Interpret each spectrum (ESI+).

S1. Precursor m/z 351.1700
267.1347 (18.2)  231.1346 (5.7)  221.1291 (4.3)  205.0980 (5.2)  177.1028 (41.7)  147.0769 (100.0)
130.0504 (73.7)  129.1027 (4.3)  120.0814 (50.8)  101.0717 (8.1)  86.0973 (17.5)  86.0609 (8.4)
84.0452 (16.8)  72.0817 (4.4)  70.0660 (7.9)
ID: Fragments with one fitting formula: 147.0769 C5H11N2O3+, 130.0504 C5H8NO3+, 120.0814 C8H10N+, 101.0717 C4H9N2O+, 86.0973 C5H12N+, 86.0609 C4H8NO+, 84.0452 C4H6NO+. Possible markers: 120.0814 (phenylalanine immonium), 86.0973 (leucine or isoleucine immonium), 84.0452 (glutamate or glutamine fragment). No formula scored well. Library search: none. It comes off at 1.2 min.

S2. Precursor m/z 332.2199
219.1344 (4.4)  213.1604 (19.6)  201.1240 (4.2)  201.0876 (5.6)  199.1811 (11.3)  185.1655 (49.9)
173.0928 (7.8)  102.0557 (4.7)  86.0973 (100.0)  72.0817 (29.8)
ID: Likely formula C15H29N3O5 ([M+H]+, ion C15H30N3O5+). (p = 0.99). It comes off at 1.2 min.
Ranked candidates for C15H29N3O5 [M+H]+: 0.09 Ile-Ile-Ser, CCC(C)C(N)C(=O)NC(C(=O)NC(CO)C(=O)O)C(C)CC | 0.08 Ile-Leu-Ser, CCC(C)C(N)C(=O)NC(CC(C)C)C(=O)NC(CO)C(=O)O | 0.07 Leu-Ile-Ser, CCC(C)C(NC(=O)C(N)CC(C)C)C(=O)NC(CO)C(=O)O | 0.05 Leu-Leu-Ser, CC(C)CC(N)C(=O)NC(CC(C)C)C(=O)NC(CO)C(=O)O | 0.71 other
Assigned peaks: 72.0817: C4H10N+ | 86.0973: C5H12N+ | 102.0557: C4H8NO2+ | 173.0928: C7H13N2O3+ (loss of C8H17NO2) | 185.1655: C10H21N2O+ (loss of C5H9NO4) | 199.1811: C11H23N2O+ (loss of C4H7NO4) | 201.0876: C8H13N2O4+ (loss of C7H17NO) | 201.1240: C9H17N2O3+ (loss of C6H13NO2) | 213.1604: C11H21N2O2+ (loss of C4H9NO3) | 219.1344: C9H19N2O4+ (loss of C6H11NO)

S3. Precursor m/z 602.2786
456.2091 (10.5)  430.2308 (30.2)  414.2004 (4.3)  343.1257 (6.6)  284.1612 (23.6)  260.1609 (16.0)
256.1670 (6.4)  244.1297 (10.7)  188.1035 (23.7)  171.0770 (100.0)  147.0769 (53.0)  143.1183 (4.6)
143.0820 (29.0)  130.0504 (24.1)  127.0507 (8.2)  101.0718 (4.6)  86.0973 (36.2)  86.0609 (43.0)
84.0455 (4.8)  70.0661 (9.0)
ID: Fragments with one fitting formula: 171.0770 C7H11N2O3+, 147.0769 C5H11N2O3+, 143.0820 C6H11N2O2+, 130.0504 C5H8NO3+, 127.0507 C5H7N2O2+, 86.0973 C5H12N+, 86.0609 C4H8NO+. Possible markers: 86.0973 (leucine or isoleucine immonium). Ranked ion formulas (unconfirmed): C23H44N3O15+ (92% of fragment height). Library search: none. It comes off at 1.2 min.

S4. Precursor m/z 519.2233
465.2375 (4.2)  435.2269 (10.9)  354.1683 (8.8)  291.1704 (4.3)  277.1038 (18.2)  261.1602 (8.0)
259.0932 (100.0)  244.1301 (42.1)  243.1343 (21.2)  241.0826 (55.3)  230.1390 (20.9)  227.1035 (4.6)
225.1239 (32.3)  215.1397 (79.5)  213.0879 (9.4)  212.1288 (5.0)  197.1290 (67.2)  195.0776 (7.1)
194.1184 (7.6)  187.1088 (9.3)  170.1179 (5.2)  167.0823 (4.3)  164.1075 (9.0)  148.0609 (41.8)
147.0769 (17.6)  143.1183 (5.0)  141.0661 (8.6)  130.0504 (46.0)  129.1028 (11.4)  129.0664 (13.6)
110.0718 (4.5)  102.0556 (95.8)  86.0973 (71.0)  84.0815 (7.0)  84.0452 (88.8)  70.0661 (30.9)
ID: Fragments with one fitting formula: 170.1179 C9H16NO2+, 164.1075 C10H14NO+, 148.0609 C5H10NO4+, 147.0769 C5H11N2O3+, 141.0661 C6H9N2O2+, 130.0504 C5H8NO3+, 129.1028 C6H13N2O+, 129.0664 C5H9N2O2+, 102.0556 C4H8NO2+, 86.0973 C5H12N+, 84.0815 C5H10N+, 84.0452 C4H6NO+. Possible markers: 86.0973 (leucine or isoleucine immonium), 84.0452 (glutamate or glutamine fragment). No formula scored well. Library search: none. It comes off at 1.2 min.

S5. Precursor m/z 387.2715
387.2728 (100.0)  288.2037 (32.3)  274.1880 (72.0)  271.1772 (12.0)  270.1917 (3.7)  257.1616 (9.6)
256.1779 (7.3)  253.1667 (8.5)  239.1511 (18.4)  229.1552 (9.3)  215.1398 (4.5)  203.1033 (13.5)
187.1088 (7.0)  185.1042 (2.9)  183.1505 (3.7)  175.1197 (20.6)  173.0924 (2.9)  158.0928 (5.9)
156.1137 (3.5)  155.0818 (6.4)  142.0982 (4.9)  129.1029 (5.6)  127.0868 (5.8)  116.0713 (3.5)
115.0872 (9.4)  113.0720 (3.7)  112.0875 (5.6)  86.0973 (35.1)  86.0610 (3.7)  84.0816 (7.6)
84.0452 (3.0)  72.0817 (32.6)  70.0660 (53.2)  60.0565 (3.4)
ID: Likely formula C17H34N6O4 ([M+H]+, ion C17H35N6O4+). (p = 0.98). It comes off at 1.2 min.
Ranked candidates for C17H34N6O4 [M+H]+: 0.10 Val-Arg-Ile, CCC(C)C(NC(=O)C(CCCN=C(N)N)NC(=O)C(N)C(C)C)C(=O)O | 0.09 Val-Arg-Leu, CC(C)CC(NC(=O)C(CCCN=C(N)N)NC(=O)C(N)C(C)C)C(=O)O | 0.81 other
Assigned peaks: 70.0660: C4H8N+ | 72.0817: C4H10N+ | 84.0452: C4H6NO+ | 84.0816: C5H10N+ | 86.0610: C4H8NO+ | 86.0973: C5H12N+ | 112.0875: C5H10N3+ | 113.0720: C5H9N2O+ | 115.0872: C5H11N2O+ | 116.0713: C5H10NO2+ | 127.0868: C6H11N2O+ | 129.1029: C6H13N2O+ | 142.0982: C6H12N3O+ | 155.0818: C7H11N2O2+ | 156.1137: C7H14N3O+ | 158.0928: C6H12N3O2+ | 173.0924: C7H13N2O3+ | 175.1197: C6H15N4O2+ | 183.1505: C10H19N2O+ | 185.1042: C7H13N4O2+ | 187.1088: C8H15N2O3+ | 203.1033: C8H15N2O4+ (loss of C9H20N4) | 215.1398: C10H19N2O3+ (loss of C7H16N4O) | 229.1552: C11H21N2O3+ (loss of C6H14N4O) | 239.1511: C11H19N4O2+ (loss of C6H16N2O2) | 253.1667: C12H21N4O2+ (loss of C5H14N2O2) | 256.1779: C11H22N5O2+ (loss of C6H13NO2) | 257.1616: C11H21N4O3+ (loss of C6H14N2O) | 271.1772: C12H23N4O3+ (loss of C5H12N2O) | 274.1880: C11H24N5O3+ (loss of C6H11NO) | 288.2037: C12H26N5O3+ (loss of C5H9NO) | 387.2728: precursor

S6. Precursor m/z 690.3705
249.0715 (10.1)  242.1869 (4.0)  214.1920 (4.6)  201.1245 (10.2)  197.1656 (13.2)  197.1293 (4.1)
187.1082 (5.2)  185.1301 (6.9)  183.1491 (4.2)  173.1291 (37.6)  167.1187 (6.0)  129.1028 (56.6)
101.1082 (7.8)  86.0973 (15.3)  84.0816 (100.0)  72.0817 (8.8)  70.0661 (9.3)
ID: Tentative composition C29H52N7O12+. (p = 0.69). It comes off at 1.2 min.
Assigned peaks: 70.0661: C4H8N+ | 72.0817: C4H10N+ | 84.0816: C5H10N+ | 86.0973: C5H12N+ | 101.1082: C5H13N2+ | 129.1028: C6H13N2O+ | 167.1187: C9H15N2O+ | 173.1291: C8H17N2O2+ | 183.1491: C10H19N2O+ | 185.1301: C9H17N2O2+ | 187.1082: C8H15N2O3+ | 197.1293: C10H17N2O2+ | 197.1656: C11H21N2O+ | 201.1245: C9H17N2O3+ | 214.1920: C11H24N3O+ | 242.1869: C12H24N3O2+

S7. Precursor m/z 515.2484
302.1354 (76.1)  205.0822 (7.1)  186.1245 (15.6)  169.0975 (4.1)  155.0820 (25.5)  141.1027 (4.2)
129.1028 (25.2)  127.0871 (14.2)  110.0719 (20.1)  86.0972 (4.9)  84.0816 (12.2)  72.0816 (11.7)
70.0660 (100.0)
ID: Likely formula C21H34N6O9 ([M+H]+, ion C21H35N6O9+). This scan alone may not settle the call. (p = 0.79). It comes off at 1.2 min.
Ranked candidates for C21H34N6O9 [M+H]+: 0.15 CC(C)C(NC(=O)C(N)CC(N)=O)C(=O)N1CCCC1C(=O)NCC(=O)NC(CCC(=O)O)C(=O)O (in silico) | 0.85 other
Assigned peaks: 70.0660: C4H8N+ | 72.0816: C4H10N+ | 84.0816: C5H10N+ | 86.0972: C5H12N+ | 110.0719: C5H8N3+ | 127.0871: C6H11N2O+ | 129.1028: C6H13N2O+ | 141.1027: C7H13N2O+ | 155.0820: C7H11N2O2+ | 169.0975: C8H13N2O2+ | 186.1245: C8H16N3O2+ | 205.0822: C7H13N2O5+ | 302.1354: C12H20N3O6+

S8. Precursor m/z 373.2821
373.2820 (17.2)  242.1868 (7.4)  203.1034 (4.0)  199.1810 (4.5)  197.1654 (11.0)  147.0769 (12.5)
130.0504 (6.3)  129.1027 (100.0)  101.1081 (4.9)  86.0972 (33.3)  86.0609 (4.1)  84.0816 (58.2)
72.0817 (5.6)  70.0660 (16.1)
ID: [M+H]+ of C18H36N4O4; a weak lead is Lys-Ile-Leu, CCC(C)C(NC(=O)C(N)CCCCN)C(=O)NC(CC(C)C)C(=O)O or something close to it. (p = 0.52). It comes off at 1.3 min.
Assigned peaks: 70.0660: C4H8N+ | 72.0817: C4H10N+ | 84.0816: C5H10N+ | 86.0609: C4H8NO+ | 86.0972: C5H12N+ | 101.1081: C5H13N2+ | 129.1027: C6H13N2O+ | 130.0504: C5H8NO3+ | 147.0769: C5H11N2O3+ | 197.1654: C11H21N2O+ (loss of C7H16N2O3) | 199.1810: C11H23N2O+ (loss of C7H14N2O3) | 203.1034: C8H15N2O4+ (loss of C10H22N2) | 242.1868: C12H24N3O2+ (loss of C6H13NO2) | 373.2820: precursor

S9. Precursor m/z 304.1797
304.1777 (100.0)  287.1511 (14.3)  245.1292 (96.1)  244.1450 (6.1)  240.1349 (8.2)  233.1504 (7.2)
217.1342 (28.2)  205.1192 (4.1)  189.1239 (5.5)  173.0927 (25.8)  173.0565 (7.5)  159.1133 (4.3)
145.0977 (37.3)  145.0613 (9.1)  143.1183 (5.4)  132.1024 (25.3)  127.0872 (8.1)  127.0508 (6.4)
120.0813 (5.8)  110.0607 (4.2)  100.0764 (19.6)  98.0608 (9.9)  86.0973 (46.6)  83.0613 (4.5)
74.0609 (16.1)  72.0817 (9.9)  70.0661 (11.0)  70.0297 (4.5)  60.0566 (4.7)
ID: Tentative composition C15H22N5O2+. (p = 0.74). It comes off at 1.3 min.
Ranked candidates for C15H21N5O2 [M+H]+: 0.18 N=C(N)NCCCC1NC(=O)C(Cc2ccccc2)NC1=O | 0.82 other
Assigned peaks: 70.0297: C3H4NO+ | 70.0661: C4H8N+ | 72.0817: C4H10N+ | 74.0609: C3H8NO+ | 83.0613: C4H7N2+ | 86.0973: C5H12N+ | 98.0608: C5H8NO+ | 100.0764: C5H10NO+ | 110.0607: C6H8NO+ (loss of C9H14N4O) | 120.0813: C8H10N+ (loss of C7H12N4O2) | 127.0508: C5H7N2O2+ (loss of C10H15N3) | 127.0872: C6H11N2O+ (loss of C9H11N3O) | 132.1024: C6H14NO2+ (loss of C9H8N4) | 143.1183: C7H15N2O+ (loss of C8H7N3O) | 145.0977: C6H13N2O2+ (loss of C9H9N3) | 159.1133: C7H15N2O2+ (loss of C8H7N3) | 217.1342: C13H17N2O+ (loss of C2H5N3O) | 244.1450: C14H18N3O+ (loss of CH4N2O) | 245.1292: C14H17N2O2+ (loss of CH5N3) | 287.1511: C15H19N4O2+ (loss of NH3) | 304.1777: precursor

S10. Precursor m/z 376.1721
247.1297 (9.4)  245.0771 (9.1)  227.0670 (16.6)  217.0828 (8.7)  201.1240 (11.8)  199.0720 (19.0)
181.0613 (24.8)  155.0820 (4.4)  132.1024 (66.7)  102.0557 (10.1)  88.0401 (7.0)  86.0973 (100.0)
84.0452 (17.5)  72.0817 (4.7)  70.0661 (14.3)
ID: [M+H]+ of C15H25N3O8; a weak lead is Glu-Asp-Ile, CCC(C)C(NC(=O)C(CC(=O)O)NC(=O)C(N)CCC(=O)O)C(=O)O or something close to it. (p = 0.51). It comes off at 1.3 min.
Ranked candidates for C15H25N3O8 [M+H]+: 0.27 Glu-Asp-Ile, CCC(C)C(NC(=O)C(CC(=O)O)NC(=O)C(N)CCC(=O)O)C(=O)O | 0.08 Glu-Asp-Leu, CC(C)CC(NC(=O)C(CC(=O)O)NC(=O)C(N)CCC(=O)O)C(=O)O | 0.65 other
Assigned peaks: 70.0661: C4H8N+ | 72.0817: C4H10N+ | 84.0452: C4H6NO+ | 86.0973: C5H12N+ | 88.0401: C3H6NO2+ | 102.0557: C4H8NO2+ | 132.1024: C6H14NO2+ | 155.0820: C7H11N2O2+ | 181.0613: C8H9N2O3+ (loss of C7H17NO5) | 199.0720: C8H11N2O4+ (loss of C7H15NO4) | 201.1240: C9H17N2O3+ (loss of C6H9NO5) | 217.0828: C8H13N2O5+ (loss of C7H13NO3) | 227.0670: C9H11N2O5+ (loss of C6H15NO3) | 245.0771: C9H13N2O6+ (loss of C6H13NO2) | 247.1297: C10H19N2O5+ (loss of C5H7NO3)

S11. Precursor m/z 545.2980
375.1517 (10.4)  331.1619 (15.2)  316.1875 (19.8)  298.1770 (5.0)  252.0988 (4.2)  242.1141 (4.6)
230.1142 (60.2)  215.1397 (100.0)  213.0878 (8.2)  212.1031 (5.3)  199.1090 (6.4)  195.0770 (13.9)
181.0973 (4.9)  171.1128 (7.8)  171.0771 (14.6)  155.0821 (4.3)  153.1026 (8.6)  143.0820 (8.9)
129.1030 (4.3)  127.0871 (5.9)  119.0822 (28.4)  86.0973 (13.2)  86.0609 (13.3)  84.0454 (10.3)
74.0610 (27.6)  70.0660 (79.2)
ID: Fragments with one fitting formula: 171.0771 C7H11N2O3+, 153.1026 C8H13N2O+, 143.0820 C6H11N2O2+, 127.0871 C6H11N2O+, 119.0822 C4H11N2O2+, 86.0973 C5H12N+, 86.0609 C4H8NO+. No formula scored well. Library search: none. It comes off at 1.3 min.

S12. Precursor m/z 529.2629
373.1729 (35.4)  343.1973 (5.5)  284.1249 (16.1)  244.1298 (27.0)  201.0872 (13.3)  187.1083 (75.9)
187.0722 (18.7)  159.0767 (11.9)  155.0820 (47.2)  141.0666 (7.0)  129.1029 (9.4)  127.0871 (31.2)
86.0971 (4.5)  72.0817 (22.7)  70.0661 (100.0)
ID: Likely formula C22H36N6O9 ([M+H]+, ion C22H37N6O9+). (p = 0.89). It comes off at 1.3 min.
Assigned peaks: 70.0661: C4H8N+ | 72.0817: C4H10N+ | 86.0971: C5H12N+ | 127.0871: C6H11N2O+ | 129.1029: C6H13N2O+ | 141.0666: C6H9N2O2+ | 155.0820: C7H11N2O2+ | 159.0767: C6H11N2O3+ | 187.0722: C7H11N2O4+ | 187.1083: C8H15N2O3+ | 201.0872: C8H13N2O4+ | 244.1298: C10H18N3O4+ | 284.1249: C12H18N3O5+ | 343.1973: C14H31O9+ (loss of C8H6N6) | 373.1729: C15H25N4O7+ (loss of C7H12N2O2)

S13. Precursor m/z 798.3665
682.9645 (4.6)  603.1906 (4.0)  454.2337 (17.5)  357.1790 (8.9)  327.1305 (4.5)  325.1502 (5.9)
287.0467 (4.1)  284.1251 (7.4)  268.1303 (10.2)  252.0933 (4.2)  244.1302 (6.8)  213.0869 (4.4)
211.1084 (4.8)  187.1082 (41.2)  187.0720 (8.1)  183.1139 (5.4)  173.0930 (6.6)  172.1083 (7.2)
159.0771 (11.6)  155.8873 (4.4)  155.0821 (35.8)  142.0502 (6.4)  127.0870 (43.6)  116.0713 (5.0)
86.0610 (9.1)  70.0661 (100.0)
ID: Tentative composition C33H52N9O14+. (p = 0.67). It comes off at 1.4 min.
Assigned peaks: 70.0661: C4H8N+ | 86.0610: C4H8NO+ | 116.0713: C5H10NO2+ | 127.0870: C6H11N2O+ | 142.0502: C6H8NO3+ | 155.0821: C7H11N2O2+ | 159.0771: C6H11N2O3+ | 172.1083: C7H14N3O2+ | 173.0930: C7H13N2O3+ | 183.1139: C9H15N2O2+ | 187.0720: C7H11N2O4+ | 187.1082: C8H15N2O3+ | 211.1084: C10H15N2O3+ | 244.1302: C10H18N3O4+ | 268.1303: C12H18N3O4+ | 284.1251: C12H18N3O5+ | 325.1502: C13H25O9+ | 454.2337: C21H28N9O3+ | 603.1906: C22H31N6O14+ (loss of C11H21N3)

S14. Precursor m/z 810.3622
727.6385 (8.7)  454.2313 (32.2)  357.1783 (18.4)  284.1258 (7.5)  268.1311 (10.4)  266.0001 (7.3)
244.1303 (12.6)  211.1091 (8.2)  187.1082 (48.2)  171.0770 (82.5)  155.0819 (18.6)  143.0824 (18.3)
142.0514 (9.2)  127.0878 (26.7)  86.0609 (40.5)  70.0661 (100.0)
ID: Likely formula C34H51N9O14 ([M+H]+, ion C34H52N9O14+). (p = 0.88). It comes off at 1.4 min.
Assigned peaks: 70.0661: C4H8N+ | 86.0609: C4H8NO+ | 127.0878: C6H11N2O+ | 142.0514: C6H8NO3+ | 143.0824: C6H11N2O2+ | 155.0819: C7H11N2O2+ | 171.0770: C7H11N2O3+ | 187.1082: C8H15N2O3+ | 211.1091: C10H15N2O3+ | 244.1303: C10H18N3O4+ | 266.0001: C3H8NO13+ | 357.1783: C15H25N4O6+

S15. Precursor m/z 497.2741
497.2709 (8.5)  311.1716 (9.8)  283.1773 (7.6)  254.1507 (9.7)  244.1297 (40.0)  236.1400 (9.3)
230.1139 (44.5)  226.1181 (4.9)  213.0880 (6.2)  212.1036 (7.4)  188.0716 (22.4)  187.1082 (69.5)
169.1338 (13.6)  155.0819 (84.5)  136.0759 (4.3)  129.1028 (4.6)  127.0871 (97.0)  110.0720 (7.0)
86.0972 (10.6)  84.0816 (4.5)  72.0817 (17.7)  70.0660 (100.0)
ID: [M+H]+ of C22H36N6O7; a weak lead is CC(NC(=O)C1CCCN1C(=O)CNC(=O)C(NC(=O)C1CCCN1C(=O)CN)C(C)C)C(=O)O or something close to it. Class: Polypeptides. (p = 0.67). It comes off at 1.5 min.
Ranked candidates for C22H36N6O7 [M+H]+: 0.67 CC(NC(=O)C1CCCN1C(=O)CNC(=O)C(NC(=O)C1CCCN1C(=O)CN)C(C)C)C(=O)O | 0.33 other
Assigned peaks: 70.0660: C4H8N+ | 72.0817: C4H10N+ | 84.0816: C5H10N+ | 86.0972: C5H12N+ | 110.0720: C5H8N3+ | 127.0871: C6H11N2O+ | 129.1028: C6H13N2O+ | 136.0759: C8H10NO+ | 155.0819: C7H11N2O2+ | 169.1338: C9H17N2O+ | 187.1082: C8H15N2O3+ | 188.0716: C11H10NO2+ | 212.1036: C9H14N3O3+ | 213.0880: C9H13N2O4+ | 230.1139: C9H16N3O4+ | 236.1400: C12H18N3O2+ | 244.1297: C10H18N3O4+ | 254.1507: C12H20N3O3+ | 283.1773: C13H23N4O3+ | 311.1716: C14H23N4O4+ (loss of C8H14N2O3) | 497.2709: precursor

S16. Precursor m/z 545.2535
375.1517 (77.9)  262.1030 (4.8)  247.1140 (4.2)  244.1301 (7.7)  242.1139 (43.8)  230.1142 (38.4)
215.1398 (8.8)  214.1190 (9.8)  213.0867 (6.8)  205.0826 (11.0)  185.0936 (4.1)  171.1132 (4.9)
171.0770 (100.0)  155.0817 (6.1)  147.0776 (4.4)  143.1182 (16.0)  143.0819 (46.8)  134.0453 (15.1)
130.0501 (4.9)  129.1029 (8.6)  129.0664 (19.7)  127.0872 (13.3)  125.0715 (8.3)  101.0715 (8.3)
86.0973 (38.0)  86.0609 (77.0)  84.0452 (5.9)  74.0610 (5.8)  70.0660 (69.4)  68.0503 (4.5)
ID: Fragments with one fitting formula: 171.0770 C7H11N2O3+, 155.0817 C7H11N2O2+, 143.1182 C7H15N2O+, 143.0819 C6H11N2O2+, 129.1029 C6H13N2O+, 129.0664 C5H9N2O2+, 127.0872 C6H11N2O+, 125.0715 C6H9N2O+, 101.0715 C4H9N2O+, 86.0609 C4H8NO+, 84.0452 C4H6NO+. No formula scored well. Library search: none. It comes off at 1.5 min.

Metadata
Sample origin: Bifidobacterium longum
Acquired on: Q Exactive
Sample metadata: time: 0 h; treatment: chemical mixture added; extract: methanol-water 1:1; strain: ATCC 15697; method: C18 reverse phase, positive ESI, Q Exactive
Project: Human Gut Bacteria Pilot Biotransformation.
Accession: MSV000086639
